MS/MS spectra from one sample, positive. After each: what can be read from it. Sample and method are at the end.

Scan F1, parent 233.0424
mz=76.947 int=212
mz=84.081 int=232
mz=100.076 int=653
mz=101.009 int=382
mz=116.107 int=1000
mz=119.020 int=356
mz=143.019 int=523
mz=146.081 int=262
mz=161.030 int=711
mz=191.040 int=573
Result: Fragments with one fitting formula: 100.076 C5H10NO+, 84.081 C5H10N+. No confident formula. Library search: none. CE 27.5.

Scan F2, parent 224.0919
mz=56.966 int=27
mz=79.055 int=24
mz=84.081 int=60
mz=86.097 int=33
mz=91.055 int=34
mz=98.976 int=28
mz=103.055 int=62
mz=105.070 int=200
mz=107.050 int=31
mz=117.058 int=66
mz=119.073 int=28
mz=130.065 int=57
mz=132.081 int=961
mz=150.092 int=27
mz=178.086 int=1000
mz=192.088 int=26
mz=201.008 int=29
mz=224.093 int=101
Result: Mass differences fit CH2O2 to 178.086. Fragments: 178.086 C10H12NO2+, 132.081 C9H10N+. Tentatively 2-(carboxymethylamino)-3-phenylpropanoic acid, O=C(O)CNC(Cc1ccccc1)C(=O)O (C11H13NO4, [M+H]+). Likely class: Carboxylic acids and derivatives. (p = 0.51). CE 27.5.
Possible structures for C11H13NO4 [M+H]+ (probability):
- 2-(carboxymethylamino)-3-phenylpropanoic acid, O=C(O)CNC(Cc1ccccc1)C(=O)O, p=0.51
- none of these, p=0.49

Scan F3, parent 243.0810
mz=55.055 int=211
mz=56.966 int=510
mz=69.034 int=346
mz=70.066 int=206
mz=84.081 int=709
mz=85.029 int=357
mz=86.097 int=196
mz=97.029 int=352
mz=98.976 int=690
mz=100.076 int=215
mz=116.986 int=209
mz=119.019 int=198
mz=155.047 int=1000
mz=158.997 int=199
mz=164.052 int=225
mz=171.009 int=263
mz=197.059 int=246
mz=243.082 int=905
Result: Fragments with one fitting formula: 100.076 C5H10NO+, 97.029 C5H5O2+, 86.097 C5H12N+, 85.029 C4H5O2+, 84.081 C5H10N+. No confident formula. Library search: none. CE 27.5.

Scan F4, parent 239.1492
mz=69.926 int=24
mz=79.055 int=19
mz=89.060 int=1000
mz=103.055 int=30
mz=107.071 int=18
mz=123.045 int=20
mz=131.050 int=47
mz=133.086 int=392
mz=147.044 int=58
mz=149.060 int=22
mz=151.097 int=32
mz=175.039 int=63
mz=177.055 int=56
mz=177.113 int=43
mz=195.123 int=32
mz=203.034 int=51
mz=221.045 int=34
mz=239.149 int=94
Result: [M+H]+ of C10H22O6; a weak lead is pentaethylene glycol, OCCOCCOCCOCCOCCO or something close to it. Likely class: Organooxygen compounds. (p = 0.58). CE 27.5.
Possible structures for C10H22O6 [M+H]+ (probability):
- pentaethylene glycol, OCCOCCOCCOCCOCCO, p=0.43
- none of these, p=0.57

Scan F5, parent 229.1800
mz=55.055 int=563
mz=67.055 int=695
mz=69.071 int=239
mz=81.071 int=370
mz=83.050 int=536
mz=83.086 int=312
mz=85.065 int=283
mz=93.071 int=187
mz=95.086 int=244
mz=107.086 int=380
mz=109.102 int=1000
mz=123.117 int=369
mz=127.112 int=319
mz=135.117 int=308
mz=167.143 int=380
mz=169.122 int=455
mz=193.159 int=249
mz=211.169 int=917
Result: Mass differences fit H2O to 211.169, 2 H2O to 193.159. Ion C13H25O3+, likely [M+H]+ of C13H24O3; structure open. (p = 0.86). CE 27.5.

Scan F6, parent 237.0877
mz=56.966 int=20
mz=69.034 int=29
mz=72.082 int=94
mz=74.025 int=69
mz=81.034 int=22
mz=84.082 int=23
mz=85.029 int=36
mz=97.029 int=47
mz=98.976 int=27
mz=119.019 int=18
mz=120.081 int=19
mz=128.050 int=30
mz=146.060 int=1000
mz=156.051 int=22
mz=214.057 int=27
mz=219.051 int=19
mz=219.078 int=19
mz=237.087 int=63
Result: Peaks explained: 146.060 C9H8NO+, 97.029 C5H5O2+, 74.025 C2H4NO2+. Ion C11H13N2O4+, likely [M+H]+ of C11H12N2O4; structure open. (p = 0.88). CE 27.5.
Possible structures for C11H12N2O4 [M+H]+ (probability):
- 3-(3-hydroxy-2-oxo-2,3-dihydro-1H-indol-3-yl)-alanine, NC(CC1(O)C(=O)Nc2ccccc21)C(=O)O, p=0.40
- none of these, p=0.60

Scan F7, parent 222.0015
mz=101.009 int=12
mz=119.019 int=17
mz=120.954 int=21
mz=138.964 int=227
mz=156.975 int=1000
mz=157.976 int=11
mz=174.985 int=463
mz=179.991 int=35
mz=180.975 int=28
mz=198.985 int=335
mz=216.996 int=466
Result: Reads as inorganic or metal-containing ion. (p = 0.80). CE 27.5.

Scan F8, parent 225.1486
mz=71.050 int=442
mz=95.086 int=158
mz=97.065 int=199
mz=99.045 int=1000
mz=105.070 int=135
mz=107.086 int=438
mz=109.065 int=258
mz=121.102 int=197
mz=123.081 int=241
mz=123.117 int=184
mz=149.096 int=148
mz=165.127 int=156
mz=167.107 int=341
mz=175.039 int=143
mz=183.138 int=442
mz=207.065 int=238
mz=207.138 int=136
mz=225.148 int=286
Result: Mass differences fit H2O to 207.138, C2H2O to 183.138, C2H4O2 to 165.127. Main product ions: 183.138 C11H19O2+, 107.086 C8H11+, 99.045 C5H7O2+, 71.050 C4H7O+. Ion C13H21O3+, likely [M+H]+ of C13H20O3; structure open. (p = 0.83). CE 27.5.
